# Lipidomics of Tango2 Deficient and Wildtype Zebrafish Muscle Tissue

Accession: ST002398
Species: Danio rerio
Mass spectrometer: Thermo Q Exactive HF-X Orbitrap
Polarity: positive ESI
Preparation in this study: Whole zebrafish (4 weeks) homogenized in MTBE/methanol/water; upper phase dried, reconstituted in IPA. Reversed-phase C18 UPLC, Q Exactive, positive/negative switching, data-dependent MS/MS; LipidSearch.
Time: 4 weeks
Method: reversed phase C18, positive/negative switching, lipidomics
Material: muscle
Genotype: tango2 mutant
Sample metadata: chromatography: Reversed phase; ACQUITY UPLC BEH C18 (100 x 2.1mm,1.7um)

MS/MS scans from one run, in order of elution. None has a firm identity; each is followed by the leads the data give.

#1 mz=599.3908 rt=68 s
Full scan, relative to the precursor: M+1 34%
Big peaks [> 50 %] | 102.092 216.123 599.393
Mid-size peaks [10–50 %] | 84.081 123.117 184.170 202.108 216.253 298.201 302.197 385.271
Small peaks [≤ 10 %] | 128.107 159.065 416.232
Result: Fragments with one fitting formula: 123.117 C9H15+, 102.092 C5H12NO+, 84.081 C5H10N+. Formula candidates: C31H55N2O9+ (score 0.48, explains 90%). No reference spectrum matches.

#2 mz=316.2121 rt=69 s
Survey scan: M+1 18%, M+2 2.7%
Big peaks [> 50 %] | 102.092 [C5H12NO+] 316.212 [precursor]
Mid-size peaks [10–50 %] | 123.117 [C9H15+] 176.092 [C7H14NO4+] 216.123 [C10H18NO4+]
Small peaks [≤ 10 %] | 62.061 [C2H8NO+] 81.070 [C6H9+] 85.065 115.039 [C5H7O3+] 116.107 128.107 [C7H14NO+] 133.049 159.065 [C7H11O4+] 184.170 [C11H22NO+]
Result: Tentatively COC(=O)CCC(=O)OCCN1C(C)(C)CC(O)CC1(C)C or a related isomer (C16H29NO5, [M+H]+). Estimated probability 0.52.
Chance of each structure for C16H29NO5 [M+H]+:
COC(=O)CCC(=O)OCCN1C(C)(C)CC(O)CC1(C)C (32%)
C=C(CC(=O)OC)OOCCN1C(C)(C)CC(O)CC1(C)C (6%)
COC(=O)CCC(=O)OCCN1C(C)(C)CCC(O)C1(C)C (5%)
COC(=O)CCC(=O)OC1CC(C)(C)N(CCO)C(C)(C)C1 (in silico) (3%)
none of these (54%)

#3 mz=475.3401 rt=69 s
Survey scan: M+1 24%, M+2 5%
Big peaks [> 50 %] | 475.340 [precursor]
Small peaks [≤ 10 %] | 73.047 123.042 [C5H8NaO2+] 137.058 [C6H10NaO2+] 197.079 [C8H14NaO4+] 253.106 [C11H18NaO5+]
Result: Likely Latimerol, CC(CCCC(CO)CO)C1CCC2C3C(O)CC4CC(O)CCC4(C)C3CC(O)C12C or a close isomer (C27H48O5, [M+Na]+). Class: Steroids and steroid derivatives. This ion alone may not settle the call. Estimated probability 0.83.

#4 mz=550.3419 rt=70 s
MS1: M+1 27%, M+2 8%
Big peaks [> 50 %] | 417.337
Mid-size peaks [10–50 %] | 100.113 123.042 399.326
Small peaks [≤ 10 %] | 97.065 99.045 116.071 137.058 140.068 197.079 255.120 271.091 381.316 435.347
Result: The ion is C27H52NO8S+.

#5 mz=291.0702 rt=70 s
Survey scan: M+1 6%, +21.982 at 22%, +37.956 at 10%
Big peaks [> 50 %] | 159.028 [C5H4N4NaO+]
Small peaks [≤ 10 %] | 291.071 [precursor]
Result: [M+Na]+ of C10H12N4O5, probably Inosine, O=c1nc[nH]c2c1ncn2C1OC(CO)C(O)C1O. Class: Purine nucleosides. A better scan would help confirm this. Estimated probability 0.84.
Chance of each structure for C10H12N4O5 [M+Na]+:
Inosine, O=c1nc[nH]c2c1ncn2C1OC(CO)C(O)C1O (84%)
none of these (16%)

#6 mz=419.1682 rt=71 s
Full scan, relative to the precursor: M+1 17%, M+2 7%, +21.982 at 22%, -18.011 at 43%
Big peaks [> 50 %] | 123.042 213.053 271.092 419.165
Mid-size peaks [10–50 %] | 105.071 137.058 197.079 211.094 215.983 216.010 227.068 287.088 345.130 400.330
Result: Fragments with one fitting formula: 105.071 C8H9+. No confident formula. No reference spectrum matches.

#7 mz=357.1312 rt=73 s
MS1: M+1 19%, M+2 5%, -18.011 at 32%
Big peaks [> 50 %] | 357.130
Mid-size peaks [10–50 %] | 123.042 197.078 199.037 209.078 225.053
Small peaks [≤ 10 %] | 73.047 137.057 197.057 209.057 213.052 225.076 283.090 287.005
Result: No confident formula. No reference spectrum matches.

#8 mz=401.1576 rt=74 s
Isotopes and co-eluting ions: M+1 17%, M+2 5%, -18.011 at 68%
Big peaks [> 50 %] | 119.050 [C8H7O+] 401.157 [precursor]
Mid-size peaks [10–50 %] | 105.071 [C8H9+] 123.042 [C5H8NaO2+] 213.053 [C11H10NaO3+] 215.784 215.810 271.093 327.119
Small peaks [≤ 10 %] | 137.058 [C6H10NaO2+] 139.016 181.084 [C8H14NaO3+] 197.079 [C8H14NaO4+] 269.079 [C14H14NaO4+]
Result: Best ion formula, uncertain: C20H26NaO7+. A better scan would help confirm this. Estimated probability 0.82.

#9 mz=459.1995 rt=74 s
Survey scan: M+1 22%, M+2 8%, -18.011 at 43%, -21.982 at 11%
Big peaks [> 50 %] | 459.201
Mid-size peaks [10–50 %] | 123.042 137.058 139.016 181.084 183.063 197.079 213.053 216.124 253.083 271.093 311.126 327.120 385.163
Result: No confident formula. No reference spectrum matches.

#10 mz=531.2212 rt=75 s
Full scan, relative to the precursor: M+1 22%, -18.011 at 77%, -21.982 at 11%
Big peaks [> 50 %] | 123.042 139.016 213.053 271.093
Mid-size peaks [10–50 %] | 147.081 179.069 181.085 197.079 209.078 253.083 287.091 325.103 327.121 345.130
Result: No confident formula. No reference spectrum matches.

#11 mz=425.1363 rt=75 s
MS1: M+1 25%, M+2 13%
Big peaks [> 50 %] | 425.137 [precursor]
Small peaks [≤ 10 %] | 123.042 123.081 [C8H11O+] 216.001 216.041 405.146
Result: Ion C22H26KO6+, likely [M+K]+ of C22H26O6; structure open. This ion alone may not settle the call. Estimated probability 0.80.

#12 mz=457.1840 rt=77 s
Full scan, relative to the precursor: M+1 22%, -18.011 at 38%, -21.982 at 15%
Big peaks [> 50 %] | 216.173
Mid-size peaks [10–50 %] | 123.042 [C5H8NaO2+] 137.058 [C6H10NaO2+] 139.016 181.084 [C8H14NaO3+] 209.058 [C12H10NaO2+] 213.053 [C11H10NaO3+] 216.153 [C15H20O+•] 239.067 253.082 271.094 [C14H16NaO4+] 309.109 [C17H18NaO4+] 325.104 [C17H18NaO5+] 383.146
Result: Best ion formula, uncertain: C23H30NaO8+. Estimated probability 0.53.

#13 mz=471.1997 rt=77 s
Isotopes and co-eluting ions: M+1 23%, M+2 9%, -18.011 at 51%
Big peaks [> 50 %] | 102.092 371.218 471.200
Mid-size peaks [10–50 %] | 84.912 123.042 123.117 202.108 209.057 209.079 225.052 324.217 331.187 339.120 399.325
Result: Fragments with one fitting formula: 123.117 C9H15+, 102.092 C5H12NO+. No confident formula. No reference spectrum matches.

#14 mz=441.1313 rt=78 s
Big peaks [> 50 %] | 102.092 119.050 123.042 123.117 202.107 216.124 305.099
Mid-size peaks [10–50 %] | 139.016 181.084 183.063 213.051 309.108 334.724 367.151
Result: Fragments with one fitting formula: 123.117 C9H15+. No confident formula. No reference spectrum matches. The spectrum may be mixed.

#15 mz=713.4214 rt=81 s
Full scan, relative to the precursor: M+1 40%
Big peaks [> 50 %] | 216.123 [C10H18NO4+]
Mid-size peaks [10–50 %] | 84.081 [C5H10N+] 123.117 [C9H15+] 159.066 [C7H11O4+] 298.202 [C16H28NO4+] 499.303 [C25H43N2O8+] 713.431 [precursor]
Small peaks [≤ 10 %] | 81.071 [C6H9+] 115.039 166.159 [C11H20N+] 202.107 242.140 [C12H20NO4+] 285.181 324.219
Result: Best ion formula, uncertain: C36H61N2O12+. Estimated probability 0.67.
